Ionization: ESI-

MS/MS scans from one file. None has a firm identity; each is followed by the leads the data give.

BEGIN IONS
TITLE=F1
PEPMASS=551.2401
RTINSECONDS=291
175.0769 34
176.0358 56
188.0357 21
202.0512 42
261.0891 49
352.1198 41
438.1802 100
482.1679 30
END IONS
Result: Ion C30H35N2O8-, likely [M-H]- of C30H36N2O8; structure open. (p = 0.81).
Annotated peaks: 438.1802 C24H26N2O6-• | 352.1198 C20H18NO5- | 261.0891 C13H13N2O4- | 202.0512 C11H8NO3- | 188.0357 C10H6NO3- | 176.0358 C9H6NO3- | 175.0769 C11H11O2-

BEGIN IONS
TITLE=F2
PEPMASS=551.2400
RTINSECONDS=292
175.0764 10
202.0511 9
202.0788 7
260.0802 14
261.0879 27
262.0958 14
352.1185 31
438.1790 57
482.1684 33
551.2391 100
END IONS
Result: Ion C30H35N2O8-, likely [M-H]- of C30H36N2O8; structure open. (p = 0.83).
Annotated peaks: 551.2391 C30H35N2O8- (precursor) | 482.1684 C25H26N2O8-• | 438.1790 C24H26N2O6-• | 352.1185 C20H18NO5- | 262.0958 C13H14N2O4-• | 261.0879 C13H13N2O4- | 260.0802 C13H12N2O4-• | 202.0511 C11H8NO3- | 175.0764 C11H11O2-

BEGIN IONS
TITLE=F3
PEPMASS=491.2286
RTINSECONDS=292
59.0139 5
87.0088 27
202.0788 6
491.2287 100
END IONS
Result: Best ion formula, uncertain: C26H35O9-. (p = 0.83).
Annotated peaks: 491.2287 C26H35O9- (precursor) | 87.0088 C3H3O3- | 59.0139 C2H3O2-

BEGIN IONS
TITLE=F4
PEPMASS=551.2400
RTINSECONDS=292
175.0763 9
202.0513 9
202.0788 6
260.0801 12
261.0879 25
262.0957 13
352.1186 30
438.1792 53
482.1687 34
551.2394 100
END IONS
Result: Ion C30H35N2O8-, likely [M-H]- of C30H36N2O8; structure open. (p = 0.83).
Annotated peaks: 551.2394 C30H35N2O8- (precursor) | 482.1687 C25H26N2O8-• | 438.1792 C24H26N2O6-• | 352.1186 C20H18NO5- | 262.0957 C13H14N2O4-• | 261.0879 C13H13N2O4- | 260.0801 C13H12N2O4-• | 202.0513 C11H8NO3- | 175.0763 C11H11O2-

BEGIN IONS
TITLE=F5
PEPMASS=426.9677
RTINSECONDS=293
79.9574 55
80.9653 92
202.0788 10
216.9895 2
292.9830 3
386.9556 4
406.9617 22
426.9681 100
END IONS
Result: Likely inorganic or metal-containing ion. (p = 0.80)

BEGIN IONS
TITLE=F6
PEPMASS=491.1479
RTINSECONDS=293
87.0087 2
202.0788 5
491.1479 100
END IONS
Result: [M+Cl]- of C25H28O8; best candidate, uncertain: Dehydroaustinol, C=C1C2(C=CC(=O)OC2(C)C)CCC2(C)C13OC14C(=O)OC(C)(C(=C)C12C(=O)OC4C)C3O. Class: Furopyrans. This ion alone may not settle the call. (p = 0.54).
Annotated peaks: 491.1479 C25H28ClO8- (precursor) | 87.0087 C3H3O3-

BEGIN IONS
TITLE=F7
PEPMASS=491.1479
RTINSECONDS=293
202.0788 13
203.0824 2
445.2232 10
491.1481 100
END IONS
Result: [M+Cl]- of C25H28O8; best candidate, uncertain: Dehydroaustinol, C=C1C2(C=CC(=O)OC2(C)C)CCC2(C)C13OC14C(=O)OC(C)(C(=C)C12C(=O)OC4C)C3O. Class: Furopyrans. This ion alone may not settle the call. (p = 0.53)

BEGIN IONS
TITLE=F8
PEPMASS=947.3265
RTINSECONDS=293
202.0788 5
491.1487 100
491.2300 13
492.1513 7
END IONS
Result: Best ion formula, uncertain: C50H56ClO16-. This ion alone may not settle the call. (p = 0.89).
Annotated peaks: 491.2300 C26H35O9-

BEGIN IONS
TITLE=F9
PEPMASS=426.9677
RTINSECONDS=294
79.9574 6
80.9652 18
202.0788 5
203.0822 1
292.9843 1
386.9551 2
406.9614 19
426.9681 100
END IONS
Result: Likely inorganic or metal-containing ion. (p = 0.80)

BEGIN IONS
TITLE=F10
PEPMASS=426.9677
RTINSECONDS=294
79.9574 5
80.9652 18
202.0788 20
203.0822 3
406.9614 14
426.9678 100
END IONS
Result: Likely inorganic or metal-containing ion. (p = 0.80)

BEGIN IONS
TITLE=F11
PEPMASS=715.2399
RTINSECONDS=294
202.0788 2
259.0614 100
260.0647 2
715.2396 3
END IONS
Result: Formula candidates: C27H43N2O20- (score 0.25, explains 100%). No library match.

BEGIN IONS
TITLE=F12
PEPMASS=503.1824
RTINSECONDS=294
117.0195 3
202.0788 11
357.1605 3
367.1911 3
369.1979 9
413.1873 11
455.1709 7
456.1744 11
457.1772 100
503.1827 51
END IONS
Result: Best ion formula, uncertain: C26H29O10-. The selected precursor is its M+2 isotope peak.

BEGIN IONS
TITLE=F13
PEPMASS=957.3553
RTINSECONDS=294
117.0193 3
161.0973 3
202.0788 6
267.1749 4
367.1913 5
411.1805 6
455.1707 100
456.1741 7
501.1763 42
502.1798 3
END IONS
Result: Best ion formula, uncertain: C51H57O18-. This ion alone may not settle the call. (p = 0.89).
Annotated peaks: 501.1763 C26H29O10- | 455.1707 C25H27O8- | 411.1805 C24H27O6- | 367.1913 C23H27O4- | 267.1749 C19H23O-

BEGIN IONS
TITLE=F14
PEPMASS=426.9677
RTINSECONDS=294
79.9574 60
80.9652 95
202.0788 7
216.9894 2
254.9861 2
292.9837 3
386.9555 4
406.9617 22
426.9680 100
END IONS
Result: Likely inorganic or metal-containing ion. (p = 0.80)

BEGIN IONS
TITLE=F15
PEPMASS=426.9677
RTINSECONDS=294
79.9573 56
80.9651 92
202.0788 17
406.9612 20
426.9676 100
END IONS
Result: Likely inorganic or metal-containing ion. (p = 0.80)

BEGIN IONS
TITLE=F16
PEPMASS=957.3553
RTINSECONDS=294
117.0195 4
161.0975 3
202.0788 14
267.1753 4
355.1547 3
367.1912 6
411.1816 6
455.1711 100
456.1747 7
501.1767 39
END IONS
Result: Best ion formula, uncertain: C51H57O18-. This ion alone may not settle the call. (p = 0.89).
Annotated peaks: 501.1767 C26H29O10- | 455.1711 C25H27O8- | 411.1816 C24H27O6- | 367.1912 C23H27O4-

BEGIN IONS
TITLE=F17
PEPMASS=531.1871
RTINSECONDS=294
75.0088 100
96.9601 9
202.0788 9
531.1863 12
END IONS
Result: Ion C30H28NO8-, likely [M-H]- of C30H29NO8; structure open. The selected precursor is its M+1 isotope peak. (p = 0.82)

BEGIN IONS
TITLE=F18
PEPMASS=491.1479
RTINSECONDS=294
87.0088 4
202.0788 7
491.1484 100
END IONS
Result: [M+Cl]- of C25H28O8; best candidate, uncertain: Dehydroaustinol, C=C1C2(C=CC(=O)OC2(C)C)CCC2(C)C13OC14C(=O)OC(C)(C(=C)C12C(=O)OC4C)C3O. Class: Furopyrans. This ion alone may not settle the call. (p = 0.54).
Annotated peaks: 491.1484 C25H28ClO8- (precursor) | 87.0088 C3H3O3-

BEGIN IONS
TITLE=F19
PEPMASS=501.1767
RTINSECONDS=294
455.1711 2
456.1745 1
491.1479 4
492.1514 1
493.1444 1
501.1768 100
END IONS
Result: The ion is C26H29O10-. This scan alone may not settle the call.

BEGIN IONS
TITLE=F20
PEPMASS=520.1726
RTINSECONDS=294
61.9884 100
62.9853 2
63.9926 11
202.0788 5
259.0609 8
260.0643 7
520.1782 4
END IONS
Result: Formula candidates: C27H26N3O8- (score 0.35, explains 79%). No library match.

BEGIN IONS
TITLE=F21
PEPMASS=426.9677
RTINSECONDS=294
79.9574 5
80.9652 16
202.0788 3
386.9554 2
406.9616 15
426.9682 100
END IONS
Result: Likely inorganic or metal-containing ion. (p = 0.80)

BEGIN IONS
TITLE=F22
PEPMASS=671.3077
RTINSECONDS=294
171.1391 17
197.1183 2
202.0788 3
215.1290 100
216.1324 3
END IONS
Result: Formula candidates: C36H47O12- (score 0.79, explains 91%). Top candidate: [M-H]- of C36H48O12. If C36H47O12-: main product ions: 215.1290 C11H19O4-, 171.1391 C10H19O2-. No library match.

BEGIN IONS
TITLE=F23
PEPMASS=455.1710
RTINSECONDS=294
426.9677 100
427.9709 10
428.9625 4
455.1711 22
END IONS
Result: Best ion formula, uncertain: C25H27O8-. Much of the strong signal is not assigned to this ion.

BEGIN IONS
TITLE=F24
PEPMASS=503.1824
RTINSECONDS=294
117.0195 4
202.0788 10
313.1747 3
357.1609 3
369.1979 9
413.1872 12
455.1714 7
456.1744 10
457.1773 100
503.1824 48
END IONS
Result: Best ion formula, uncertain: C26H29O10-. The selected precursor is its M+2 isotope peak.

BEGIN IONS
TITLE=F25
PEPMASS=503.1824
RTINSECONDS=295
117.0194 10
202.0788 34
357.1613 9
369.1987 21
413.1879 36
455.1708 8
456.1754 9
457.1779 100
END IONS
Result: Best ion formula, uncertain: C26H29O10-. The selected precursor is its M+2 isotope peak.

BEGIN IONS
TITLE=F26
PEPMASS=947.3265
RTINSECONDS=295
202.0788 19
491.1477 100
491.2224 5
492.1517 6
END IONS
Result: Best ion formula, uncertain: C50H56ClO16-. This ion alone may not settle the call. (p = 0.87).
Annotated peaks: 491.2224 C33H31O4- | 491.1477 C25H28ClO8-

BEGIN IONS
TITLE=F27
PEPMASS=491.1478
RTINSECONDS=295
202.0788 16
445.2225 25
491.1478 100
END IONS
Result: The ion is C25H28ClO8-. This ion alone may not settle the call.

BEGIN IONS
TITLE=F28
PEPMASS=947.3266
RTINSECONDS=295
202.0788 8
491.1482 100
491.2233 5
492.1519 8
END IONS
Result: Best ion formula, uncertain: C50H56ClO16-. This ion alone may not settle the call. (p = 0.89).
Annotated peaks: 491.2233 C33H31O4- | 491.1482 C25H28ClO8-

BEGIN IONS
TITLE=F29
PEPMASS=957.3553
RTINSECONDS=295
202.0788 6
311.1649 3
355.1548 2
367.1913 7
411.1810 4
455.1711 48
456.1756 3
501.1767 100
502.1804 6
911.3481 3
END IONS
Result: Best ion formula, uncertain: C51H57O18-. This ion alone may not settle the call. (p = 0.87).
Annotated peaks: 501.1767 C26H29O10- | 455.1711 C25H27O8- | 411.1810 C24H27O6- | 367.1913 C23H27O4-

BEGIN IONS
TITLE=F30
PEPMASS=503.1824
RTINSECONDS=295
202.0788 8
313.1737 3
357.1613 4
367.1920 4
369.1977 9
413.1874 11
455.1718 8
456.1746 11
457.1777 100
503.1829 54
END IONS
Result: Best ion formula, uncertain: C26H29O10-. The selected precursor is its M+2 isotope peak.

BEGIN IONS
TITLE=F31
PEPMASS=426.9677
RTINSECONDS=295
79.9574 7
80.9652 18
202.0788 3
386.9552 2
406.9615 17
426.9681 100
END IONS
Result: Likely inorganic or metal-containing ion. (p = 0.80)

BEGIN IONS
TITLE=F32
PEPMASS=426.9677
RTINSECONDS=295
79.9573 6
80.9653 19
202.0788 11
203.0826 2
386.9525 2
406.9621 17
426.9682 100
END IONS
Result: Likely inorganic or metal-containing ion. (p = 0.80)

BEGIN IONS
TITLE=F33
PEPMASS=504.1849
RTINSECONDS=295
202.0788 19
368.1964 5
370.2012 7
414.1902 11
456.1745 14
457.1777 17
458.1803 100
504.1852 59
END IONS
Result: Best ion formula, uncertain: C21H26N7O8-. (p = 0.63).
Annotated peaks: 504.1852 C21H26N7O8- (precursor) | 458.1803 C20H24N7O6- loss of CH2O2 | 414.1902 C19H24N7O4- loss of C2H2O4

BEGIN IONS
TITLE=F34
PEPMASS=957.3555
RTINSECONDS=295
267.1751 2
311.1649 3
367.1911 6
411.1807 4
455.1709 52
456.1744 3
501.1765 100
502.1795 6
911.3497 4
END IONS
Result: Best ion formula, uncertain: C51H57O18-. This ion alone may not settle the call. (p = 0.90).
Annotated peaks: 501.1765 C26H29O10- | 455.1709 C25H27O8- | 411.1807 C24H27O6- | 367.1911 C23H27O4-
